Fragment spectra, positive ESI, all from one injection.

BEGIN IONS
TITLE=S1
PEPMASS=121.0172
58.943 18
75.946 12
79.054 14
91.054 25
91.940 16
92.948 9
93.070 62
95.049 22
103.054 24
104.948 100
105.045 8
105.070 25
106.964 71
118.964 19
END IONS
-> Reads as inorganic or metal-containing ion. This scan alone may not settle the call. (p = 0.78). RT 16.0 min.

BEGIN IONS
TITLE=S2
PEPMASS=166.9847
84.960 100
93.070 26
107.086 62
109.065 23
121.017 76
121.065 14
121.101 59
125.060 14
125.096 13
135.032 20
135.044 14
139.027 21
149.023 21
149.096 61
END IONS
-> Not annotated. RT 16.0 min.

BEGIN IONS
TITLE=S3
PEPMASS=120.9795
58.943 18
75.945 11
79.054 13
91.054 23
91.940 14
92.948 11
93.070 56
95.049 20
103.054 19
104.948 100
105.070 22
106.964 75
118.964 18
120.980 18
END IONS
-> Probably not a sample metabolite as such: nickel adduct ion, NiC2H7O2+. (p = 0.88). RT 16.1 min.

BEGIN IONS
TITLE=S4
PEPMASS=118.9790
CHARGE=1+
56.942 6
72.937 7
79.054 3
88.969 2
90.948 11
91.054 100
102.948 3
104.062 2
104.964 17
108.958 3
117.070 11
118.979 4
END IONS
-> Neutral losses: C2H4 to 90.948. RT 16.2 min.

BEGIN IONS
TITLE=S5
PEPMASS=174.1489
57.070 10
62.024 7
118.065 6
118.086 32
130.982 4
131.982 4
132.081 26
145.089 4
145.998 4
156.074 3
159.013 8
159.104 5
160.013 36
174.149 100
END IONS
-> C9H20NO2+; most likely C9H19NO2 as [M+H]+. No structure assigned. RT 16.3 min.

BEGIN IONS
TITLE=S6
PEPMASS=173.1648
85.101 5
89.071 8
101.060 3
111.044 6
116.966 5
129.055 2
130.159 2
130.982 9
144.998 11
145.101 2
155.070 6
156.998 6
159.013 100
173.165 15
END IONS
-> Ion formula probably C9H21N2O+. Some main peaks are unassigned, so the spectrum may be mixed. RT 16.4 min.

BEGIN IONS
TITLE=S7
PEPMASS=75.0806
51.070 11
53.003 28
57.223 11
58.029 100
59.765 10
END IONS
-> C4H11O+; most likely C4H10O as [M+H]+. No structure assigned. RT 16.5 min.

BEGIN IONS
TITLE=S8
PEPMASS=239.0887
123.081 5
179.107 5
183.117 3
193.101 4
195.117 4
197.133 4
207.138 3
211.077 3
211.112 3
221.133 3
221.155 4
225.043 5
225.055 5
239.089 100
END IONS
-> Ion formula probably C10H16NaO5+. This ion alone may not settle the call. RT 16.8 min.

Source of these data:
Instrument: Q Exactive HF
Sample: extract: solid-phase extraction (HLB disk), acetonitrile/water 10:90; method: LC-HRMS Q Exactive HF, positive mode; setting: river, Luxembourg monitoring; material: river surface water
Title: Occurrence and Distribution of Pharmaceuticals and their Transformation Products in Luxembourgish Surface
